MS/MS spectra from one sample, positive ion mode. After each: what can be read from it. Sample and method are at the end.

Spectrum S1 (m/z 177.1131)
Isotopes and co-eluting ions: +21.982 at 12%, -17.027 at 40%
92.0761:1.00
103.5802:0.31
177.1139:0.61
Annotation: Ion formula probably C9H13N4+. This ion alone may not settle the call. Much of the strong signal is not assigned to this ion. Eluted at 1000 s. Energy setting: 40.

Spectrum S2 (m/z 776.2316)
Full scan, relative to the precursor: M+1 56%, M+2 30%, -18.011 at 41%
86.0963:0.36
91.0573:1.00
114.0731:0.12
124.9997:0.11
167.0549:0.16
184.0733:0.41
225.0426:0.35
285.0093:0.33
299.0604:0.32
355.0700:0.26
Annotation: Reads as siloxane background ion. Eluted at 1007 s. Energy setting: 40.

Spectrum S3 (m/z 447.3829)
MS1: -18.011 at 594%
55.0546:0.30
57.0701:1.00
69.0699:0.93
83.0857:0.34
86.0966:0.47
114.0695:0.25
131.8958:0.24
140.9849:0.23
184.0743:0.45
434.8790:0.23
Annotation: Not annotated. Eluted at 1011 s. Energy setting: 40.

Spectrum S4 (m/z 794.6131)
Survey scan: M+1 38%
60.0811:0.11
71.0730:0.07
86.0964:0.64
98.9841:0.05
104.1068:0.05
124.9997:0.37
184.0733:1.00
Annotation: No annotation. Eluted at 1013 s. Energy setting: 40.

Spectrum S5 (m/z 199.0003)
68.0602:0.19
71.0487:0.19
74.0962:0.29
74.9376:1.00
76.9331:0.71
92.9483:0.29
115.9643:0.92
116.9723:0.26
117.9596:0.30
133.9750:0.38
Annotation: Reads as inorganic or metal-containing ion. The spectrum may be mixed. Eluted at 1018 s. Energy setting: 40.

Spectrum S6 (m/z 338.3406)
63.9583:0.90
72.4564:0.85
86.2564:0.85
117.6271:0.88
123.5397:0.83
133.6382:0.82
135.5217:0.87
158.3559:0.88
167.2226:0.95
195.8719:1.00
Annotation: Composition C22H44NO+; not identified further. This scan alone may not settle the call. Much of the strong signal is not assigned to this ion. Eluted at 1021 s. Energy setting: 40.

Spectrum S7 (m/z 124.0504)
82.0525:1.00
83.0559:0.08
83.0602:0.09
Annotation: Ion C5H6N3O+, likely [M+H]+ of C5H5N3O; structure open. The spectrum may be mixed. Eluted at 1026 s. Energy setting: 40.
Possible structures for C5H5N3O [M+H]+ (probability): 16% Pyrazinamide, NC(=O)c1cnccn1; 3% 5-(isocyanatomethyl)-1H-imidazole, O=C=NCc1cnc[nH]1; 81% other

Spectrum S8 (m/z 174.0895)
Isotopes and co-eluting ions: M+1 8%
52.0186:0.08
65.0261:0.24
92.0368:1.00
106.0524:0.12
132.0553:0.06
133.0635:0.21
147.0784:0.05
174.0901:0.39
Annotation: No confident match or formula. Eluted at 1028 s. Energy setting: 40.

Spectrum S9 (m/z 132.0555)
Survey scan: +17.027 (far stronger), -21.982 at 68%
52.0186:0.40 C3H2N+
64.0184:0.12 C4H2N+
65.0262:0.30 C4H3N+•
91.0292:1.00 C5H3N2+
92.0370:0.92 C5H4N2+•
93.0446:0.13 C5H5N2+
105.0450:0.26 C6H5N2+
106.0528:0.11 C6H6N2+•
107.0477:0.06
132.0558:0.81 C7H6N3+ precursor
Annotation: Composition C7H6N3+; not identified further. This scan alone may not settle the call. Eluted at 1031 s. Energy setting: 40.

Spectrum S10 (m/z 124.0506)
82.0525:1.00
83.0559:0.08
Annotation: Ion formula probably C5H6N3O+. The spectrum may be mixed. Eluted at 1041 s. Energy setting: 40.

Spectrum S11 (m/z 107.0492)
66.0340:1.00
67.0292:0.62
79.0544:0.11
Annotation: No annotation. The spectrum may be mixed. Eluted at 1042 s. Energy setting: 40.

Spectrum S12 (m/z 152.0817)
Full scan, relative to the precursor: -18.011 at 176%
71.0642:0.06
92.8302:0.06
110.0711:1.00 C5H8N3+
148.8958:0.06
Annotation: Ion C7H10N3O+, likely [M+H]+ of C7H9N3O; structure open. Eluted at 1048 s. Energy setting: 40.
Possible structures for C7H9N3O [M+H]+ (probability): 6% N-(3-methylpyridazin-4-yl)acetamide, CC(=O)Nc1ccnnc1C; 4% N-(4-amino-3-pyridinyl)acetamide, CC(=O)Nc1cnccc1N; 3% N-(6-amino-3-pyridinyl)acetamide, CC(=O)Nc1ccc(N)nc1; 87% other

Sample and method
Organism or sample type: Canis lupus familiaris
MS platform: Thermo Q Exactive Orbitrap
Sample: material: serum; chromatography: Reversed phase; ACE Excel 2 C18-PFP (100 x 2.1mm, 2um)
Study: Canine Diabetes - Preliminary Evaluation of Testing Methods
